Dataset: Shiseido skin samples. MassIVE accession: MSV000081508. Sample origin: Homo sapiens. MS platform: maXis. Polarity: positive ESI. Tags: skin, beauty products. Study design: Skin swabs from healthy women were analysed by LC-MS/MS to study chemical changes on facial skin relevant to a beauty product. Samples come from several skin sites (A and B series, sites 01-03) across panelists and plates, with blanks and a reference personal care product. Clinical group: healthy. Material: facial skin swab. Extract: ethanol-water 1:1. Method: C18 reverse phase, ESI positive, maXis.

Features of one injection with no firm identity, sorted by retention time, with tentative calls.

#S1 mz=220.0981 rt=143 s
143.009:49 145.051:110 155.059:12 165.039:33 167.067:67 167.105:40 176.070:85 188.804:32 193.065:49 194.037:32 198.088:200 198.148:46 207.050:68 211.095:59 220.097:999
Ion formula probably C12H14NO3+. This scan alone may not settle the call.

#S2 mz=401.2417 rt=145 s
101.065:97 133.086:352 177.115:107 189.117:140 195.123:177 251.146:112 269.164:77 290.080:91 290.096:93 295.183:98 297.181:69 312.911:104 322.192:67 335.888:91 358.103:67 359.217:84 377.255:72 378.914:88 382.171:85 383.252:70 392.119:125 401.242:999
Ion formula probably C17H37O10+. This scan alone may not settle the call.

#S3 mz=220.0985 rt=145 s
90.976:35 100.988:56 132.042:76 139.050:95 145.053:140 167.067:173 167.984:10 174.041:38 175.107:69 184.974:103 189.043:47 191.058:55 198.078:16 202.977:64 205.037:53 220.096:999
Ion formula probably C12H14NO3+. This scan alone may not settle the call.

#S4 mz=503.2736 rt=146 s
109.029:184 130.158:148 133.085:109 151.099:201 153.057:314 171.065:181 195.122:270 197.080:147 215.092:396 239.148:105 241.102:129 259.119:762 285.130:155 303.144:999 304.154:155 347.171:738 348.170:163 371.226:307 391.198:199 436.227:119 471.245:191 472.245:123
Precursor loses CH4O to 471.245. By mass alone: 130.158 C8H20N+. No confident formula. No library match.

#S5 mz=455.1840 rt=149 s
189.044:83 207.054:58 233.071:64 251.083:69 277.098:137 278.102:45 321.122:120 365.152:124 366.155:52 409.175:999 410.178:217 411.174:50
Reads as metal adduct ion.

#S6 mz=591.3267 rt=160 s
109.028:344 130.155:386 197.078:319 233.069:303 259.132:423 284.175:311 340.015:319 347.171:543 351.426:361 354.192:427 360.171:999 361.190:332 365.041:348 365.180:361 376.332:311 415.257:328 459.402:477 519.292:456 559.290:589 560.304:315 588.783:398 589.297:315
Formula candidates: C31H47N2O9+ (score 0.12, explains 67%). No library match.

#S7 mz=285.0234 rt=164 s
87.043:25 92.048:38[C6H6N+ (*c1ccc(N)cc1)] 107.085:35 108.046:131[C6H6NO+] 109.048:26 131.000:27[C4H4ClN2O+] 156.012:596[C6H6NO2S+ (*S(=O)(=O)c1ccc(N)cc1)] 156.061:26 157.018:73 230.932:37 235.082:40 239.067:27 285.021:999[precursor]
[M+H]+ of C10H9ClN4O2S, probably Sulfachloropyridazine, Nc1ccc(S(=O)(=O)Nc2ccc(Cl)nn2)cc1. Class: Benzene and substituted derivatives.
Structure candidates for C10H9ClN4O2S [M+H]+, most likely first: 77% Sulfachloropyridazine, Nc1ccc(S(=O)(=O)Nc2ccc(Cl)nn2)cc1; 11% Sulfaclozine, Nc1ccc(S(=O)(=O)Nc2cncc(Cl)n2)cc1; 12% something else

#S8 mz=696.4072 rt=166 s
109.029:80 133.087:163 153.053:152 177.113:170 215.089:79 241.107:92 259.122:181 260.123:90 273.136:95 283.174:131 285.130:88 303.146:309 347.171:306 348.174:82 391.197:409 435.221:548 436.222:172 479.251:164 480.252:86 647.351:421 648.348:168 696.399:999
Formula candidates: C33H63NO12P+ (score 0.10, explains 100%). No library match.

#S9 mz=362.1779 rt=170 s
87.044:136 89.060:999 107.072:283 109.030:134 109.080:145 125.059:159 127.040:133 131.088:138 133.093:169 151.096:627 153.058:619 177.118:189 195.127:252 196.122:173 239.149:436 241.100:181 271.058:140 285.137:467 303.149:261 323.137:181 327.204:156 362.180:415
By mass alone: 89.060 C4H9O2+, 87.044 C4H7O2+. No confident formula. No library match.

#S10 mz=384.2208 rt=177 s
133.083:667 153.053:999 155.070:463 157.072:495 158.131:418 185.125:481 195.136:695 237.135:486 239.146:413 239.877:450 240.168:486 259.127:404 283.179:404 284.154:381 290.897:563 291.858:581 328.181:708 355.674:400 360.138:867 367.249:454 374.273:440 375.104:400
No confident formula. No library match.

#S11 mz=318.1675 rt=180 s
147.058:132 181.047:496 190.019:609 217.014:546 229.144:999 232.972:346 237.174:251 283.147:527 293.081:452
Ion formula probably C16H25NNaO4+. This ion alone may not settle the call.

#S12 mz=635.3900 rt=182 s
89.060:177[C4H9O2+] 90.063:18 107.066:18 131.071:51[C6H11O3+] 133.086:395[C6H13O3+] 175.100:31 177.112:260[C8H17O4+] 219.122:18[C10H19O5+] 221.139:81[C10H21O5+] 239.151:23[C10H23O6+] 265.163:35[C12H25O6+] 283.179:61 309.196:56 353.216:28[C16H33O8+] 371.229:41[C16H35O9+] 372.230:18 441.266:18[C20H41O10+] 485.301:23[C22H45O11+] 547.323:25 591.359:50[C26H55O14+] 617.365:21 635.385:999[precursor]
Tentatively HO-PEG14-OH, OCCOCCOCCOCCOCCOCCOCCOCCOCCOCCOCCOCCOCCOCCO (C28H58O15, [M+H]+). Class: Organooxygen compounds.
Structure candidates for C28H58O15 [M+H]+, most likely first: 66% HO-PEG14-OH, OCCOCCOCCOCCOCCOCCOCCOCCOCCOCCOCCOCCOCCOCCO; 34% something else

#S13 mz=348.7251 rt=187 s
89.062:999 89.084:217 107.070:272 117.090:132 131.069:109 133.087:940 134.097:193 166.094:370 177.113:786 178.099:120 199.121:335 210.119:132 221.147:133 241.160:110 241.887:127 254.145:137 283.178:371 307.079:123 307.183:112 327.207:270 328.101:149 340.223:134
By mass alone: 107.070 C4H11O3+, 89.062 C4H9O2+. No confident formula. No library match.

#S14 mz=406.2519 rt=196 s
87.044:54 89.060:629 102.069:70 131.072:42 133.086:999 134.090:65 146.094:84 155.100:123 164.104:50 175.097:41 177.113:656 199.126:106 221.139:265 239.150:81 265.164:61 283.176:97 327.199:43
By mass alone: 89.060 C4H9O2+, 87.044 C4H7O2+. No confident formula. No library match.

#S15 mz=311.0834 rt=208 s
108.044:39[C6H6NO+] 128.061:12 155.070:7[C8H11O3+] 156.011:116[C6H6NO2S+ (*S(=O)(=O)c1ccc(N)cc1)] 156.076:133[C6H10N3O2+ (*Nc1cc(OC)nc(OC)n1)] 156.112:10 156.147:17 157.055:9[C5H9N4S+] 157.077:10 167.038:12 173.058:36[C6H9N2O4+] 218.022:29 219.051:7[C9H7N4O3+] 223.052:9 229.082:16 243.920:9 245.107:45 290.907:12 295.200:11 301.953:11 309.196:8 311.082:999[precursor]
[M+H]+ of C12H14N4O4S, probably Sulfadimethoxine, COc1cc(NS(=O)(=O)c2ccc(N)cc2)nc(OC)n1.
Structure candidates for C12H14N4O4S [M+H]+, most likely first: 77% Sulfadimethoxine, COc1cc(NS(=O)(=O)c2ccc(N)cc2)nc(OC)n1; 7% Sulfadoxine, COc1ncnc(NS(=O)(=O)c2ccc(N)cc2)c1OC; 6% sulphamoprine, COc1cc(OC)nc(NS(=O)(=O)c2ccc(N)cc2)n1; 10% something else

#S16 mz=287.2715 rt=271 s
97.065:143[C6H9O+] 216.911:105 220.943:135 226.214:628[C14H28NO+] 227.075:111 227.219:89 228.228:112 244.983:71 270.245:83[C16H32NO2+] 271.730:122 287.270:999[precursor]
Ion C16H35N2O2+, likely [M+H]+ of C16H34N2O2; structure open. This scan alone may not settle the call.
Structure candidates for C16H34N2O2 [M+H]+, most likely first: 32% N-[2-(2-hydroxyethylamino)ethyl]dodecanamide, CCCCCCCCCCCC(=O)NCCNCCO; 68% something else

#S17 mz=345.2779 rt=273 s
226.216:999[C14H28NO+] 227.218:123 345.276:402[precursor]
Ion formula probably C18H37N2O4+. This scan alone may not settle the call.
Structure candidates for C18H36N2O4 [M+H]+, most likely first: 32% CCCCCCCCCCCC(=O)NCCN(CCO)CC(=O)O; 68% something else

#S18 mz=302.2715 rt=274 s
112.082:102 151.098:132 155.107:117[C9H15O2+] 213.878:86 226.218:209[C14H28NO+] 236.099:115 236.243:204 240.008:150 242.091:99 243.188:132 246.224:99 246.886:94 248.238:165[C17H30N+] 264.229:190 266.246:999[C17H32NO+] 267.229:86 269.057:46 284.255:224[C17H34NO2+] 302.272:154[precursor]
Ion C17H36NO3+, likely [M+H]+ of C17H35NO3; structure open. This scan alone may not settle the call.

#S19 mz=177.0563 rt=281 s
149.024:999[C8H5O3+] 150.026:112 167.033:91
The ion is C10H9O3+. This scan alone may not settle the call.
Structure candidates for C10H10O4 [M+H-H2O]+, most likely first: 32% Monoethyl phthalate, CCOC(=O)c1ccccc1C(=O)O; 68% something else

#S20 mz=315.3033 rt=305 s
254.248:622[C16H32NO+] 255.253:71 298.272:77[C18H36NO2+] 315.302:999[precursor]
Ion formula probably C18H39N2O2+. This scan alone may not settle the call.

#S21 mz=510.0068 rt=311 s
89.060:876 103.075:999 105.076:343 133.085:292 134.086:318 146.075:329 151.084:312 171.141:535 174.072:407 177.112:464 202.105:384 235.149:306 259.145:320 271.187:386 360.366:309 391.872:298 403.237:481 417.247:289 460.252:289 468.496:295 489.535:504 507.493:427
By mass alone: 89.060 C4H9O2+. No confident formula. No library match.

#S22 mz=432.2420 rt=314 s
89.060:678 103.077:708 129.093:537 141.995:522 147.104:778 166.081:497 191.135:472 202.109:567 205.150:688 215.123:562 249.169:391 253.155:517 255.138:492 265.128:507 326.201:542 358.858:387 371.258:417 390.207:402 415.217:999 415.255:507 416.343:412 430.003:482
Ion formula probably C24H34NO6+. This scan alone may not settle the call. Some main peaks are unassigned, so the spectrum may be mixed.
